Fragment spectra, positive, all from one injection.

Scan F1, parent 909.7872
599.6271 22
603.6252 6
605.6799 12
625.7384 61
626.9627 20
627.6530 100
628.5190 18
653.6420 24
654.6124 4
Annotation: Composition C57H106NaO6+; not identified further. This scan alone may not settle the call. RT = 28.7 min

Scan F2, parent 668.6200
184.0799 4
283.2635 99 C18H35O2+
311.2947 100 C20H39O2+
312.2973 5
650.6418 9
668.6196 69 C41H82NO5+ (precursor)
Annotation: Best ion formula, uncertain: C41H82NO5+. This scan alone may not settle the call. Estimated probability 0.76. RT = 28.7 min

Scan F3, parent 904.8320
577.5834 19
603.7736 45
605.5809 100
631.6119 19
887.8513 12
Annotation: Best ion formula, uncertain: C57H110NO6+. RT = 28.7 min

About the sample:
MS platform: LTQ Velos ETD
Study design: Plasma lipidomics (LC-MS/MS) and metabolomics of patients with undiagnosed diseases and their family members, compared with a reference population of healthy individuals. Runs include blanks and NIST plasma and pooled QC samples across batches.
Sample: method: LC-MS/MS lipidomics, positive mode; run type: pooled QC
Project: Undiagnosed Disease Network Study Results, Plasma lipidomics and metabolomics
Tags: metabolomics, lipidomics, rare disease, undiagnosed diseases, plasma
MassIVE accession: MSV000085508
